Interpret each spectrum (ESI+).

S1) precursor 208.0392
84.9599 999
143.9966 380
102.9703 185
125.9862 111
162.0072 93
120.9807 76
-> Probably not a sample metabolite as such: calcium adduct ion, CaC7H10N3O2+. Observed at 1603 s.

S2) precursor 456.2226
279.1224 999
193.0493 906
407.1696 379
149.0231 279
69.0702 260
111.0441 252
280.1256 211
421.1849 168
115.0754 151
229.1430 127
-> C22H34NO9+; most likely C22H30O9 as [M+NH4]+. No structure assigned. Observed at 1602 s.
Peak assignments: m/z 421.1849 C22H29O8+ (loss of H2O + NH3); m/z 407.1696 C21H27O8+ (loss of CH7NO); m/z 279.1224 C15H19O5+ (loss of C7H15NO4); m/z 229.1430 C12H21O4+; m/z 193.0493 C10H9O4+; m/z 149.0231 C8H5O3+; m/z 115.0754 C6H11O2+; m/z 111.0441 C6H7O2+; m/z 69.0702 C5H9+

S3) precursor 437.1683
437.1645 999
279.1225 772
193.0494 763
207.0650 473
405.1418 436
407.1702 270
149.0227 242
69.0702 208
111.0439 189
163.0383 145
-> Neutral losses: CH4O to 405.1418. Low-mass fragments fit 69.0702 C5H9+. Observed at 1602 s.

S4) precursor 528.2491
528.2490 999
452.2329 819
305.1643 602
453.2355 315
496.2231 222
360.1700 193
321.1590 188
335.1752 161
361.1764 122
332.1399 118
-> C31H34N3O5+; most likely C31H33N3O5 as [M+H]+. No structure assigned. Observed at 1610 s.
Peak assignments: m/z 528.2490 precursor; m/z 496.2231 C30H30N3O4+ (loss of CH4O); m/z 452.2329 C29H30N3O2+ (loss of C2H4O3); m/z 361.1764 C19H25N2O5+ (loss of C12H9N); m/z 360.1700 C22H22N3O2+ (loss of C9H12O3); m/z 335.1752 C21H23N2O2+ (loss of C10H11NO3); m/z 332.1399 C20H18N3O2+ (loss of C11H16O3); m/z 321.1590 C20H21N2O2+; m/z 305.1643 C20H21N2O+

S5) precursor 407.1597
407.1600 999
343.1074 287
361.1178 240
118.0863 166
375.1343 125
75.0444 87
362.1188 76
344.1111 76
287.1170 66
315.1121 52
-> Ion formula probably C23H23N2O5+. Observed at 1626 s.
Peak assignments: m/z 407.1600 precursor; m/z 375.1343 C22H19N2O4+ (loss of CH4O); m/z 361.1178 C21H17N2O4+ (loss of C2H6O); m/z 343.1074 C21H15N2O3+ (loss of C2H8O2); m/z 315.1121 C20H15N2O2+ (loss of C3H8O3); m/z 287.1170 C19H15N2O+ (loss of C4H8O4); m/z 118.0863 C5H12NO2+; m/z 75.0444 C3H7O2+

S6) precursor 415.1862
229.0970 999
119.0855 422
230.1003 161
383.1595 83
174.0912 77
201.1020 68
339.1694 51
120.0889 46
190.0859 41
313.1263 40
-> Ion formula probably C22H27N2O6+. Observed at 1603 s.
Peak assignments: m/z 383.1595 C21H23N2O5+ (loss of CH4O); m/z 339.1694 C20H23N2O3+ (loss of C2H4O3); m/z 229.0970 C13H13N2O2+ (loss of C9H14O4); m/z 201.1020 C12H13N2O+; m/z 190.0859 C11H12NO2+; m/z 174.0912 C11H12NO+; m/z 119.0855 C9H11+
Candidates for C22H26N2O6 [M+H]+, with the chance of each: COC(=O)C1=COC(C)C2C[N+]3([O-])CCC4(C(=O)Nc5cc(OC)ccc54)C3CC12, p=19%; something else, p=81%

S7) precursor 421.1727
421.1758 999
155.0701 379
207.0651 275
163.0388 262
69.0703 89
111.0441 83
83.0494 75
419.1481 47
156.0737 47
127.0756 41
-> C22H26N2NaO5+; most likely C22H26N2O5 as [M+Na]+. No structure assigned. This ion alone may not settle the call. Observed at 1629 s.
Peak assignments: m/z 421.1758 precursor; m/z 207.0651 C11H11O4+; m/z 163.0388 C9H7O3+; m/z 155.0701 C8H11O3+; m/z 127.0756 C7H11O2+; m/z 111.0441 C6H7O2+; m/z 83.0494 C5H7O+; m/z 69.0703 C5H9+

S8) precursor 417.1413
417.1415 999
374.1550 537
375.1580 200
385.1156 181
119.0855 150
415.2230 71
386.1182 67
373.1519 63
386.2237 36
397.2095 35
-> The ion is C22H22N2NaO5+. This ion alone may not settle the call. Observed at 1641 s.

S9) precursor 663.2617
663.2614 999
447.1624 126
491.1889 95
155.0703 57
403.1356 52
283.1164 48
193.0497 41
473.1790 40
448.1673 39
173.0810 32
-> Ion formula probably C31H44NaO14+. Observed at 1603 s.
Peak assignments: m/z 663.2614 precursor; m/z 447.1624 C21H28NaO9+; m/z 403.1356 C19H24NaO8+; m/z 193.0497 C10H9O4+; m/z 173.0810 C8H13O4+; m/z 155.0703 C8H11O3+

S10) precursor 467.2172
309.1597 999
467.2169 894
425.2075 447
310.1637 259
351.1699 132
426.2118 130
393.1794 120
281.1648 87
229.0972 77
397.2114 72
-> Neutral losses: C2H2O to 425.2075. Ranked ion formulas (unconfirmed): C26H31N2O6+ 0.58. If right, neutral C26H30N2O6, [M+H]+. Assuming C26H31N2O6+: fragments: 425.2075 C24H29N2O5+, 397.2114 C23H29N2O4+, 393.1794 C23H25N2O4+, 351.1699 C21H23N2O3+, 309.1597 C19H21N2O2+, 281.1648 C18H21N2O+, 229.0972 C13H13N2O2+. Observed at 1625 s.

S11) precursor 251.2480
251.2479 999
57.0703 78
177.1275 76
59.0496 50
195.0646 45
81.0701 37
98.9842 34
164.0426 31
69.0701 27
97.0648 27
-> Ion formula probably C16H31N2+. Observed at 1610 s.

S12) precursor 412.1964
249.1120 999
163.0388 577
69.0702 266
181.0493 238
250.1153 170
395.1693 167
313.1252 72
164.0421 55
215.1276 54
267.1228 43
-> C20H30NO8+; most likely C20H26O8 as [M+NH4]+. No structure assigned. Observed at 1608 s.
Peak assignments: m/z 395.1693 C20H27O8+ (loss of NH3); m/z 267.1228 C14H19O5+ (loss of C6H11NO3); m/z 249.1120 C14H17O4+ (loss of C6H13NO4); m/z 215.1276 C11H19O4+ (loss of C9H11NO4); m/z 181.0493 C9H9O4+; m/z 163.0388 C9H7O3+; m/z 69.0702 C5H9+

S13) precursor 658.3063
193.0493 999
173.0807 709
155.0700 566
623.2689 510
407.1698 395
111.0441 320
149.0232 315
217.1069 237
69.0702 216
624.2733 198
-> Ion formula probably C31H48NO14+. Observed at 1602 s.
Peak assignments: m/z 623.2689 C31H43O13+ (loss of H2O + NH3); m/z 407.1698 C21H27O8+; m/z 217.1069 C10H17O5+; m/z 193.0493 C10H9O4+; m/z 173.0807 C8H13O4+; m/z 155.0700 C8H11O3+; m/z 149.0232 C8H5O3+; m/z 111.0441 C6H7O2+; m/z 69.0702 C5H9+

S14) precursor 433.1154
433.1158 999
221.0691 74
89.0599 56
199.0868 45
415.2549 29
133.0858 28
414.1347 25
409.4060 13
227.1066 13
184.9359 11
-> C22H22KN2O5+; most likely C22H22N2O5 as [M+K]+. No structure assigned. This ion alone may not settle the call. Observed at 1629 s.
Peak assignments: m/z 433.1158 precursor; m/z 227.1066 C15H15O2+; m/z 221.0691 C9H14KN2O2+; m/z 199.0868 C12H11N2O+

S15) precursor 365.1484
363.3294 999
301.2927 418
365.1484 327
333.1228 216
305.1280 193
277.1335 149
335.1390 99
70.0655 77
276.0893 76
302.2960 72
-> Ion formula probably C21H21N2O4+. May be an in-source fragment. Much of the strong signal is not assigned to this ion. Observed at 1642 s.

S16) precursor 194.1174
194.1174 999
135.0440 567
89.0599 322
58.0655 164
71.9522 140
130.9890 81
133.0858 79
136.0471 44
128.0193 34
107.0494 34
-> Ion formula probably C11H16NO2+. This spectrum alone may not be enough to confirm it. Observed at 1622 s.
Peak assignments: m/z 194.1174 precursor; m/z 135.0440 C8H7O2+ (loss of C3H9N); m/z 107.0494 C7H7O+ (loss of C4H9NO); m/z 58.0655 C3H8N+ (loss of C8H8O2)

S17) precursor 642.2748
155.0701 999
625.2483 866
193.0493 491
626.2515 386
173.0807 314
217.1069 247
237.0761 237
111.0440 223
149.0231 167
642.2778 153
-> Neutral losses: NH3 to 625.2483. Ranked ion formulas (unconfirmed): C28H45NNaO14+ 0.16. Observed at 1619 s.

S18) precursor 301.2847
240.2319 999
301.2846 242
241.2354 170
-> Likely lauramidopropyl dimethylamine oxide, CCCCCCCCCCCC(=O)NCCC[N+](C)(C)[O-] or a close isomer (C17H36N2O2, [M+H]+). Class: Fatty Acyls. Observed at 1604 s.
Peak assignments: m/z 301.2846 precursor; m/z 240.2319 C15H30NO+ (loss of C2H7NO)
Candidates for C17H36N2O2 [M+H]+, with the chance of each: lauramidopropyl dimethylamine oxide, CCCCCCCCCCCC(=O)NCCC[N+](C)(C)[O-], p=76%; something else, p=24%

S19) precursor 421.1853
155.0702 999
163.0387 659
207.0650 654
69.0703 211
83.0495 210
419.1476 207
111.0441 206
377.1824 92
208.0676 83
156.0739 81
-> Low-mass fragments fit 83.0495 C5H7O+, 69.0703 C5H9+. Observed at 1629 s.

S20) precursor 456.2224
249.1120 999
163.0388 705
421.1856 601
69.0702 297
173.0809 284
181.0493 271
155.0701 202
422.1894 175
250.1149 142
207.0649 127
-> Ion formula probably C22H34NO9+. Observed at 1624 s.
Peak assignments: m/z 421.1856 C22H29O8+ (loss of H2O + NH3); m/z 249.1120 C14H17O4+; m/z 207.0649 C11H11O4+; m/z 181.0493 C9H9O4+; m/z 173.0809 C8H13O4+; m/z 163.0388 C9H7O3+; m/z 155.0701 C8H11O3+; m/z 69.0702 C5H9+

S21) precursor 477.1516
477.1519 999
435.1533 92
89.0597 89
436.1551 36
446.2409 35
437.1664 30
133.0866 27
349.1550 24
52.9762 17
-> Low-mass fragments fit 133.0866 C6H13O3+, 89.0597 C4H9O2+. Often a marker: 133.0866 (polyethylene glycol unit), 89.0597 (polyethylene glycol unit); isomers are possible. Observed at 1628 s.

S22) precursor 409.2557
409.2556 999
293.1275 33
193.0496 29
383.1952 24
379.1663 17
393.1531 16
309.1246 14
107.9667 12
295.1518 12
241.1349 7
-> Unassigned. Observed at 1609 s.

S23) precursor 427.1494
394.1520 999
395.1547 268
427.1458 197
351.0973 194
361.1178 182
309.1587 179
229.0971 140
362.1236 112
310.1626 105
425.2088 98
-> Ranked ion formulas (unconfirmed): C22H23N2O7+ 0.34. Observed at 1633 s.

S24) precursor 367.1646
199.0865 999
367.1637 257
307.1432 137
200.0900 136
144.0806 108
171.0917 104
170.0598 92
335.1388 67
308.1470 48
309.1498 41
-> C21H23N2O4+; most likely C21H22N2O4 as [M+H]+. No structure assigned. Observed at 1632 s.
Peak assignments: m/z 367.1637 precursor; m/z 335.1388 C20H19N2O3+ (loss of CH4O); m/z 307.1432 C19H19N2O2+ (loss of C2H4O2); m/z 199.0865 C12H11N2O+ (loss of C9H12O3); m/z 171.0917 C11H11N2+ (loss of C10H12O4); m/z 170.0598 C11H8NO+ (loss of C10H15NO3); m/z 144.0806 C10H10N+

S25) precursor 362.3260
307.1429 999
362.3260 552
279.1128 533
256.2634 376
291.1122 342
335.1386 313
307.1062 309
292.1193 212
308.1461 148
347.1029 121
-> Ion formula probably C20H44NO4+. This scan alone may not settle the call. Much of the strong signal is not assigned to this ion. Observed at 1629 s.

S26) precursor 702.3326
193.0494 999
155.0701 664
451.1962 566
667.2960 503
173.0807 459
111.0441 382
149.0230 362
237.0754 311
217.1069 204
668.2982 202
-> Neutral losses: H2O + NH3 to 667.2960. Ranked ion formulas (unconfirmed): C33H52NO15+ 0.74. If right, neutral C33H48O15, [M+NH4]+. Assuming C33H52NO15+: peaks explained: 667.2960 C33H47O14+, 451.1962 C23H31O9+, 237.0754 C12H13O5+, 217.1069 C10H17O5+, 193.0494 C10H9O4+, 173.0807 C8H13O4+, 155.0701 C8H11O3+, 149.0230 C8H5O3+, 111.0441 C6H7O2+. Observed at 1606 s.

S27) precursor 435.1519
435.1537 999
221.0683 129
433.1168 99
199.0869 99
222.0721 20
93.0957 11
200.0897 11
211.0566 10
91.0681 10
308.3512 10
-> Ion formula probably C22H24N2NaO6+. This ion alone may not settle the call. Observed at 1633 s.
Peak assignments: m/z 435.1537 precursor; m/z 221.0683 C12H10N2NaO+; m/z 211.0566 C8H12NaO5+; m/z 199.0869 C12H11N2O+

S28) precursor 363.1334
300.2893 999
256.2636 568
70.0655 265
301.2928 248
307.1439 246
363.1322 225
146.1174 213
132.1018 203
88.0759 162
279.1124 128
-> Ion formula probably C21H19N2O4+. This ion alone may not settle the call. Observed at 1638 s.

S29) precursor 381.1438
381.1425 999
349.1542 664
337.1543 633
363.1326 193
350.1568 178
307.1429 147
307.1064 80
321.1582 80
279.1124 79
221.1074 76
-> Ion formula probably C21H21N2O5+. Observed at 1639 s.
Peak assignments: m/z 381.1425 precursor; m/z 363.1326 C21H19N2O4+ (loss of H2O); m/z 337.1543 C20H21N2O3+ (loss of CO2); m/z 307.1429 C19H19N2O2+ (loss of C2H2O3); m/z 307.1064 C18H15N2O3+ (loss of C3H6O2); m/z 279.1124 C17H15N2O2+ (loss of C4H6O3); m/z 221.1074 C15H13N2+ (loss of C6H8O5)
Candidates for C21H20N2O5 [M+H]+, with the chance of each: COc1ccc([N+](=O)[O-])cc1-n1c(-c2ccc(C)c(C)c2)cc(C(=O)O)c1C, p=13%; something else, p=87%

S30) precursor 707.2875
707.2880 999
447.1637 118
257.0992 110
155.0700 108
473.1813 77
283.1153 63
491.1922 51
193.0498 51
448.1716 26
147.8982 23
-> Ranked ion formulas (unconfirmed): C33H48NaO15+ 0.24. Observed at 1620 s.

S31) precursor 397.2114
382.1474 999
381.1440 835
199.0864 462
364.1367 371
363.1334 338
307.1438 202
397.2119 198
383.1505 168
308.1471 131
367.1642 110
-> The ion is C23H29N2O4+. This scan alone may not settle the call. Much of the strong signal is not assigned to this ion. Observed at 1632 s.

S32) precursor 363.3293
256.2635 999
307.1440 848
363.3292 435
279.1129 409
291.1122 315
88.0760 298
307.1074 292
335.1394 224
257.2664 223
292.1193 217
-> Ion formula probably C20H44NO4+. What was isolated is the M+1 isotope of that ion. Observed at 1632 s.

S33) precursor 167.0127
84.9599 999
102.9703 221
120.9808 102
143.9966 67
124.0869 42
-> Reads as inorganic or metal-containing ion. Observed at 1607 s.

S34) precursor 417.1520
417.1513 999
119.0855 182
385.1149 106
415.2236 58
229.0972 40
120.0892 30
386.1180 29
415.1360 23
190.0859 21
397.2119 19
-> The ion is C20H26NaO8+. This ion alone may not settle the call. Observed at 1609 s.

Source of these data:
Organism: Mitragyna speciosa
Instrument: Q Exactive Plus
Sample: material: leaf; strain: red vein; method: positive mode, Q Exactive Plus
Study: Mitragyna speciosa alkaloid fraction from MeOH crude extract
Tags: Natural Product
Repository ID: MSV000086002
